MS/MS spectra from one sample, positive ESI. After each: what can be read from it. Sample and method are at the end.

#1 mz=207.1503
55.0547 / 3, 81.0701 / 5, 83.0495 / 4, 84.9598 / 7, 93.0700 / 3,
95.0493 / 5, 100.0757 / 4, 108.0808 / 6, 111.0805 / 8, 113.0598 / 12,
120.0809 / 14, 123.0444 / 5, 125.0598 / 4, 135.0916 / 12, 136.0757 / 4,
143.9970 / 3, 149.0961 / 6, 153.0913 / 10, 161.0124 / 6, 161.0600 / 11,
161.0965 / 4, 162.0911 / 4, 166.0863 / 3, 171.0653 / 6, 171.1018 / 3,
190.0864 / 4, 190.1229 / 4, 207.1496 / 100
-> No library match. No confident formula. Mass differences fit NH3 to 190.1229. By mass alone: 135.0916 C8H11N2+, 120.0809 C8H10N+, 108.0808 C7H10N+, 95.0493 C6H7O+, 93.0700 C7H9+, 83.0495 C5H7O+, 81.0701 C6H9+, 55.0547 C4H7+. Commonly read as 120.0809 (phenylalanine immonium), though other structures fit. Elutes at 0.6 min.

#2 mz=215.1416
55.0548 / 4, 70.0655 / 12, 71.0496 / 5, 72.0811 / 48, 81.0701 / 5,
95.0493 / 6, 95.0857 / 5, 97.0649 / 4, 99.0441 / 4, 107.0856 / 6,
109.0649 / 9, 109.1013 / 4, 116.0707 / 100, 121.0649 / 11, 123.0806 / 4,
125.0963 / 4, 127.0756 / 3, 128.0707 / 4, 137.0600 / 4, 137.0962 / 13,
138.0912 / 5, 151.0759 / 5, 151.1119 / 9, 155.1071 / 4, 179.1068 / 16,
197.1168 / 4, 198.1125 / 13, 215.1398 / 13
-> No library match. No confident formula. By mass alone: 107.0856 C8H11+, 95.0493 C6H7O+, 81.0701 C6H9+. Elutes at 0.6 min.

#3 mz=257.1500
55.0548 / 10 C4H7+, 70.0655 / 16 C4H8N+, 72.0811 / 25 C4H10N+, 81.0702 / 9 C6H9+, 83.0494 / 10 C5H7O+,
85.0651 / 8 C5H9O+, 86.0602 / 10 C4H8NO+, 95.0494 / 10 C6H7O+, 95.0858 / 10 C7H11+, 97.0649 / 8 C6H9O+,
99.0442 / 13 C5H7O2+, 101.0599 / 8 C5H9O2+, 107.0856 / 8 C8H11+, 109.0650 / 12 C7H9O+, 111.0555 / 61 C5H7N2O+,
111.0806 / 17 C7H11O+, 114.0916 / 27 C6H12NO+, 123.0807 / 8, 140.0692 / 8, 157.0612 / 59 C6H9N2O3+,
203.0573 / 10, 211.1445 / 10 C11H19N2O2+ (loss of CH2O2), 215.0591 / 26, 233.0696 / 14, 238.1439 / 12,
239.1409 / 32, 240.1598 / 24, 257.1508 / 100 C12H21N2O4+ precursor
-> Tentative composition C12H21N2O4+. Estimated probability 0.55. Elutes at 0.6 min.

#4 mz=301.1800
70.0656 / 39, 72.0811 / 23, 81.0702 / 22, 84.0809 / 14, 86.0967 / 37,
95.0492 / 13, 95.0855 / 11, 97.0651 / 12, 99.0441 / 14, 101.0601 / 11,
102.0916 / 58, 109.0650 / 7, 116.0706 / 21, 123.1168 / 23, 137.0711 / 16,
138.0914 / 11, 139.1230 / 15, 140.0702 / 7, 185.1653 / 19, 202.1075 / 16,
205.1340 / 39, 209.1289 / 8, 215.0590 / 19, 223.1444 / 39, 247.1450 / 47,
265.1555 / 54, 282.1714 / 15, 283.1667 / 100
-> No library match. No confident formula. By mass alone: 139.1230 C8H15N2+, 137.0711 C7H9N2O+, 123.1168 C9H15+, 109.0650 C7H9O+, 102.0916 C5H12NO+, 101.0601 C5H9O2+, 97.0651 C6H9O+, 95.0855 C7H11+, 86.0967 C5H12N+, 84.0809 C5H10N+, 81.0702 C6H9+, 72.0811 C4H10N+, 70.0656 C4H8N+. Commonly read as 86.0967 (leucine or isoleucine immonium), 70.0656 (proline immonium), though other structures fit. Elutes at 0.7 min.

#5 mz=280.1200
70.0655 / 28 C4H8N+, 72.0812 / 26 C4H10N+, 81.0701 / 15 C6H9+, 85.0286 / 11 C4H5O2+, 91.0543 / 12 C7H7+,
95.0494 / 14 C6H7O+, 95.0857 / 10 C7H11+, 99.0442 / 12 C5H7O2+, 101.0599 / 13 C5H9O2+, 116.0708 / 84 C5H10NO2+,
120.0808 / 41 C8H10N+, 123.0443 / 29 C7H7O2+, 123.0793 / 25, 125.0598 / 9 C7H9O2+, 130.0652 / 9 C9H8N+,
131.0578 / 16, 132.0808 / 14 C9H10N+, 136.0759 / 100 C8H10NO+, 137.0794 / 12, 144.0810 / 11 C10H10N+,
149.0238 / 18 C8H5O3+, 166.0864 / 10 C9H12NO2+, 209.1173 / 12 C12H17O3+ (loss of C2HNO2), 215.0584 / 14 C12H9NO3+•, 216.1026 / 11 C13H14NO2+ (loss of CH2O2 + H2O),
234.1127 / 67 C13H16NO3+ (loss of CH2O2), 262.1067 / 40 C14H16NO4+ (loss of H2O), 280.1180 / 49 C14H18NO5+ precursor
-> C14H18NO5+; most likely C14H17NO5 as [M+H]+. No structure assigned. Class: Carboxylic acids and derivatives. Estimated probability 0.77. Elutes at 0.7 min.

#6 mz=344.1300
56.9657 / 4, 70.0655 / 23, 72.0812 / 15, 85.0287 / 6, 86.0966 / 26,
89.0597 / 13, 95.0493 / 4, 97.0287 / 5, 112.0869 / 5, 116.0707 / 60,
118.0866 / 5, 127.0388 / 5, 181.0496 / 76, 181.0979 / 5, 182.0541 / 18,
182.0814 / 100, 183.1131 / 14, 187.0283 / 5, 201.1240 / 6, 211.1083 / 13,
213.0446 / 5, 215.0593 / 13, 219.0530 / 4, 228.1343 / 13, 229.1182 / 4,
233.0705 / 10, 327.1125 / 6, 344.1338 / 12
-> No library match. No confident formula. By mass alone: 116.0707 C5H10NO2+, 89.0597 C4H9O2+, 86.0966 C5H12N+, 85.0287 C4H5O2+, 72.0812 C4H10N+, 70.0655 C4H8N+. Commonly read as 86.0966 (leucine or isoleucine immonium), 70.0655 (proline immonium), though other structures fit. Elutes at 0.7 min.

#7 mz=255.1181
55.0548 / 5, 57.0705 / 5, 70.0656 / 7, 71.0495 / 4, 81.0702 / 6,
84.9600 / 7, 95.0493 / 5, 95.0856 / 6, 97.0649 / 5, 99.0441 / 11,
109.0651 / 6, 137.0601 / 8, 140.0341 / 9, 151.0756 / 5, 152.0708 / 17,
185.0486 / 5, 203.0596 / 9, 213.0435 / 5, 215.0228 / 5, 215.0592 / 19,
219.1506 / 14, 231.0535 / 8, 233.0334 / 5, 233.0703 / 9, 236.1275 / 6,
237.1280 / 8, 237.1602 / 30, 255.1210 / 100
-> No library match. No confident formula. By mass alone: 109.0651 C7H9O+, 97.0649 C6H9O+, 95.0856 C7H11+, 95.0493 C6H7O+, 81.0702 C6H9+, 71.0495 C4H7O+, 70.0656 C4H8N+, 57.0705 C4H9+, 55.0548 C4H7+. Commonly read as 70.0656 (proline immonium), though other structures fit. Elutes at 0.7 min.

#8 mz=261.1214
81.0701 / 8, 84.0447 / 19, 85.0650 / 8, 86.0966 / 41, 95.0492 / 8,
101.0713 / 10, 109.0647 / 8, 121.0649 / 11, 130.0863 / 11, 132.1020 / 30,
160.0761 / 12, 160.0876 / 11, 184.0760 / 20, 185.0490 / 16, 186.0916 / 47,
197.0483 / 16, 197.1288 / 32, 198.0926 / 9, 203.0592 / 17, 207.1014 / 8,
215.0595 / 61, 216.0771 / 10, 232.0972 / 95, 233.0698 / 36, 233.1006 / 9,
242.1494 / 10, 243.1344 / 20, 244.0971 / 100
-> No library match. No confident formula. By mass alone: 101.0713 C4H9N2O+, 86.0966 C5H12N+, 85.0650 C5H9O+, 84.0447 C4H6NO+, 81.0701 C6H9+. Commonly read as 84.0447 (glutamate or glutamine fragment), though other structures fit. Elutes at 0.7 min.

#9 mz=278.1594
69.0340 / 6 C4H5O+, 70.0655 / 18 C4H8N+, 72.0811 / 8 C4H10N+, 85.0286 / 21 C4H5O2+, 93.0700 / 7 C7H9+,
95.0495 / 7 C6H7O+, 97.0285 / 10 C5H5O2+, 97.0648 / 8 C6H9O+, 99.0441 / 12 C5H7O2+, 113.0601 / 8 C6H9O2+,
116.0708 / 100 C5H10NO2+, 123.0439 / 13 C7H7O2+, 127.0391 / 16 C6H7O3+, 136.0759 / 45 C8H10NO+, 139.0758 / 8 C8H11O2+,
149.0240 / 6 C8H5O3+, 165.0913 / 13 C10H13O2+, 179.1069 / 9 C11H15O2+ (loss of CH9NO4), 183.1025 / 11 C10H15O3+ (loss of C2H9NO3), 195.1017 / 17 C11H15O3+ (loss of CH9NO3),
196.1336 / 7 C11H18NO2+ (loss of CH6O4), 207.1015 / 24 C12H15O3+ (loss of H9NO3), 214.1442 / 23 C11H20NO3+ (loss of CH2O2 + H2O), 225.1122 / 18 C12H17O4+ (loss of 2 H2O + NH3), 233.0704 / 6,
242.1383 / 13 C12H20NO4+ (loss of 2 H2O), 243.1234 / 18 C12H19O5+ (loss of H2O + NH3), 260.1477 / 17
-> C12H24NO6+; most likely C12H23NO6 as [M+H]+. No structure assigned. Estimated probability 0.75. Elutes at 0.7 min.

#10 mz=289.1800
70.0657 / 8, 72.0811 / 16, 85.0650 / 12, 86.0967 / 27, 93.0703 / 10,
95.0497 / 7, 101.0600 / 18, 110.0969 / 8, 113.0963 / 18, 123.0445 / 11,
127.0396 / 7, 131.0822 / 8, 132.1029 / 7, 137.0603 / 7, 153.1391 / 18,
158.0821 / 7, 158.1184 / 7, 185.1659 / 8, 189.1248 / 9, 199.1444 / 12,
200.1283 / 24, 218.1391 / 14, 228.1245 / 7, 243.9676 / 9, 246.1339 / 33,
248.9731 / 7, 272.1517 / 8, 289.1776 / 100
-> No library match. No confident formula. By mass alone: 153.1391 C9H17N2+, 127.0396 C6H7O3+, 123.0445 C7H7O2+, 113.0963 C7H13O+, 110.0969 C7H12N+, 101.0600 C5H9O2+, 95.0497 C6H7O+, 93.0703 C7H9+, 86.0967 C5H12N+, 85.0650 C5H9O+, 72.0811 C4H10N+, 70.0657 C4H8N+. Commonly read as 86.0967 (leucine or isoleucine immonium), 70.0657 (proline immonium), though other structures fit. Elutes at 0.7 min.

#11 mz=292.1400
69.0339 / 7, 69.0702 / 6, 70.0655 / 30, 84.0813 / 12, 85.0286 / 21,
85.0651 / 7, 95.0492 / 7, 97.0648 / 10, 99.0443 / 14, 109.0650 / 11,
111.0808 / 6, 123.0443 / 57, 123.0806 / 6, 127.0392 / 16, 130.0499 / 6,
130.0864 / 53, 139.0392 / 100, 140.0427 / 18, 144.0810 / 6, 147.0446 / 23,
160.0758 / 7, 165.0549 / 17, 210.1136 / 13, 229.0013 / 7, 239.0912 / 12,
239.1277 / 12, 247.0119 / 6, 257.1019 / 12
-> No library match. No confident formula. Mass differences fit C6H10O5 to 130.0864. By mass alone: 130.0499 C5H8NO3+, 127.0392 C6H7O3+, 111.0808 C7H11O+, 109.0650 C7H9O+, 99.0443 C5H7O2+, 85.0651 C5H9O+, 85.0286 C4H5O2+, 84.0813 C5H10N+, 70.0655 C4H8N+, 69.0702 C5H9+, 69.0339 C4H5O+. Commonly read as 70.0655 (proline immonium), though other structures fit. Elutes at 0.7 min.

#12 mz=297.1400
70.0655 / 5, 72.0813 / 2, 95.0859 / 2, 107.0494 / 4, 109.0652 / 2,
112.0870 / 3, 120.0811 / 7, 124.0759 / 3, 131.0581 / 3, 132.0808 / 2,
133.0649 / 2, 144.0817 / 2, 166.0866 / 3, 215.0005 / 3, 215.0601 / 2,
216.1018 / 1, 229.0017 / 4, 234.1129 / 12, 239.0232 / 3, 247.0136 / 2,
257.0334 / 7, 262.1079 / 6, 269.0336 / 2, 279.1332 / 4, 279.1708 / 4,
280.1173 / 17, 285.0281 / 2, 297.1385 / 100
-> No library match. No confident formula. By mass alone: 144.0817 C10H10N+, 132.0808 C9H10N+, 124.0759 C7H10NO+, 120.0811 C8H10N+, 95.0859 C7H11+, 72.0813 C4H10N+, 70.0655 C4H8N+. Commonly read as 120.0811 (phenylalanine immonium), 70.0655 (proline immonium), though other structures fit. Elutes at 0.7 min.

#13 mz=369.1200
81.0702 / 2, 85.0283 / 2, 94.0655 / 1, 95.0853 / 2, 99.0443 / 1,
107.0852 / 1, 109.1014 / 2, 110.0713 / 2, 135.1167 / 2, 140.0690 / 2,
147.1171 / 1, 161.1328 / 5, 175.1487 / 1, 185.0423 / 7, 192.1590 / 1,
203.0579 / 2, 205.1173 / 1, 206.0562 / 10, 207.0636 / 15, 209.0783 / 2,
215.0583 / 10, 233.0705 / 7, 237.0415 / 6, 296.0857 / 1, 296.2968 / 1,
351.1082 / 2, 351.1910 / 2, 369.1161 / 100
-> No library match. Candidate ion formulas, none certain: C18H17N4O5+ (93% of fragment height). If right, neutral C18H16N4O5, [M+H]+. If C18H17N4O5+: main product ions: 351.1082 C18H15N4O4+, 233.0705 C15H9N2O+, 206.0562 C9H8N3O3+, 110.0713 C5H8N3+, 107.0852 C8H11+, 99.0443 C5H7O2+, 95.0853 C7H11+, 94.0655 C6H8N+, 85.0283 C4H5O2+, 81.0702 C6H9+. Elutes at 0.7 min.

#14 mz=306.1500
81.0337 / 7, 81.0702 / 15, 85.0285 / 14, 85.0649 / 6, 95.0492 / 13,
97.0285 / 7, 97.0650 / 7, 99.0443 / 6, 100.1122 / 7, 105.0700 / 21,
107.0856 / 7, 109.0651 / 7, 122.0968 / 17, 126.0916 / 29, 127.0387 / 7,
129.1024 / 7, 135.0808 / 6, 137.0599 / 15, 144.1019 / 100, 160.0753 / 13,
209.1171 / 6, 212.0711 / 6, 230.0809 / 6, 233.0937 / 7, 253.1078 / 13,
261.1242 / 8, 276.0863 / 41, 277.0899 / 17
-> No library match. No confident formula. By mass alone: 135.0808 C9H11O+, 126.0916 C7H12NO+, 122.0968 C8H12N+, 109.0651 C7H9O+, 107.0856 C8H11+, 105.0700 C8H9+, 100.1122 C6H14N+, 99.0443 C5H7O2+, 97.0650 C6H9O+, 85.0285 C4H5O2+, 81.0702 C6H9+, 81.0337 C5H5O+. Elutes at 0.8 min.

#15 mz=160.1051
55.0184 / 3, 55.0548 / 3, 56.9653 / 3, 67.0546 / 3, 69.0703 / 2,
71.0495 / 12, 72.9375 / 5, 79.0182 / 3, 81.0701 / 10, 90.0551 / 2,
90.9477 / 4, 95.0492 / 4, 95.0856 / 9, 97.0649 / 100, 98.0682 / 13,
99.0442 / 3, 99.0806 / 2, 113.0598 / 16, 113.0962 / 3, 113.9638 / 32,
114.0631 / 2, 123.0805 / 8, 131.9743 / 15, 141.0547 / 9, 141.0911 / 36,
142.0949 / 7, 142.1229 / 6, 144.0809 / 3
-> C8H15O3+; most likely C8H14O3 as [M+H]+. No structure assigned. The selected precursor is its M+1 isotope peak. Estimated probability 0.91. Elutes at 0.8 min.

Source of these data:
Species: Homo sapiens
Instrument: Q Exactive
Study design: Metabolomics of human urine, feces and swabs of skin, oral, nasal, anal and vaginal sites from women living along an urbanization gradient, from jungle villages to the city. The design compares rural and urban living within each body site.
Clinical group: healthy
Material: feces
Extract: ethanol-water (9:1)
Method: C18 positive ESI, Q Exactive
Data set: Amerindians UrbanizationGradient
Tags: feces, urine, skin, urban
MassIVE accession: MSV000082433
